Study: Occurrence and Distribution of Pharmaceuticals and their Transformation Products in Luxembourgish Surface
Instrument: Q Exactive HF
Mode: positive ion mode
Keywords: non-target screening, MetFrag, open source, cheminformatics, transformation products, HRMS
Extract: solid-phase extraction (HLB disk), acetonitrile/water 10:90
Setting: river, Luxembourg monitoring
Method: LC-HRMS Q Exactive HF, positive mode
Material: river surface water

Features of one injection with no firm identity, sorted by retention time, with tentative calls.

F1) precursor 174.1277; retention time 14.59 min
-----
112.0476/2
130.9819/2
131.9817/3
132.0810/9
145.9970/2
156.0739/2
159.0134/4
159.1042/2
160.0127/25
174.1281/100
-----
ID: Ion formula C12H16N+; adduct and structure open. This scan alone may not settle the call.

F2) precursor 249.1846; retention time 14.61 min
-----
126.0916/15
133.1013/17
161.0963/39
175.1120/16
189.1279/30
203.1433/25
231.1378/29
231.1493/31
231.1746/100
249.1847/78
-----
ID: Likely formula C16H24O2 ([M+H]+, ion C16H25O2+).
Peak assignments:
249.1847 C16H25O2+ (precursor)
231.1746 C16H23O+ (H2O lost)
203.1433 C14H19O+ (C2H6O lost)
189.1279 C13H17O+ (C3H8O lost)
175.1120 C12H15O+ (C4H10O lost)
161.0963 C11H13O+ (C5H12O lost)
133.1013 C10H13+

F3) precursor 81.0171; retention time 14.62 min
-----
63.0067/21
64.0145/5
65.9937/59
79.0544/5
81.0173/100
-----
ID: Precursor loses H2O to 63.0067.

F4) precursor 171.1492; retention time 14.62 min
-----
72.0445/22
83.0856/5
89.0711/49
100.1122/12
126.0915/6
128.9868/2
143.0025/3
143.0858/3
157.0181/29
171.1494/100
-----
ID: [M+H]+ of C9H18N2O; best candidate, uncertain: 3-Cyclohexyl-1,1-dimethylurea, CN(C)C(=O)NC1CCCCC1.
Peak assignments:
171.1494 C9H19N2O+ (precursor)
126.0915 C7H12NO+ (C2H7N lost)
100.1122 C6H14N+ (C3H5NO lost)
89.0711 C3H9N2O+ (C6H10 lost)
83.0856 C6H11+ (C3H8N2O lost)
72.0445 C3H6NO+ (C6H13N lost)
Chance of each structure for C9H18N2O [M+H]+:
3-Cyclohexyl-1,1-dimethylurea, CN(C)C(=O)NC1CCCCC1: 51%
something else: 49%

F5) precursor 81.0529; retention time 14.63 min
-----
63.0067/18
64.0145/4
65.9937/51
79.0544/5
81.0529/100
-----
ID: Best ion formula, uncertain: C5H6N+. The selected precursor is its M+1 isotope peak.

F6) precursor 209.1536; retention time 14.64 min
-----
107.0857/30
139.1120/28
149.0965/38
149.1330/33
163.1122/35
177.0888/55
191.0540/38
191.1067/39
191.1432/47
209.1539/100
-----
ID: Likely formula C13H20O2 ([M+H]+, ion C13H21O2+).
Peak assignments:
209.1539 C13H21O2+ (precursor)
191.1432 C13H19O+ (H2O lost)
163.1122 C11H15O+ (C2H6O lost)
149.1330 C11H17+ (C2H4O2 lost)
149.0965 C10H13O+ (C3H8O lost)
139.1120 C9H15O+ (C4H6O lost)
107.0857 C8H11+

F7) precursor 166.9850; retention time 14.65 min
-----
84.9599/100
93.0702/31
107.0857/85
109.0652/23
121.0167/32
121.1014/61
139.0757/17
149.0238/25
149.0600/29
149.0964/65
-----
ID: Not annotated.

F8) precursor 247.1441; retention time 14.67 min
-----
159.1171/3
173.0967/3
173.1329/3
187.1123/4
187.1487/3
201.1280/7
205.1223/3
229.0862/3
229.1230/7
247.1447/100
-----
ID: Best ion formula, uncertain: C14H19N2O2+. This spectrum alone may not be enough to confirm it.
Peak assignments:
247.1447 C14H19N2O2+ (precursor)
205.1223 C13H17O2+ (CH2N2 lost)
187.1123 C13H15O+ (CH4N2O lost)
173.1329 C13H17+ (CH2N2O2 lost)
173.0967 C12H13O+ (C2H6N2O lost)
159.1171 C12H15+ (C2H4N2O2 lost)
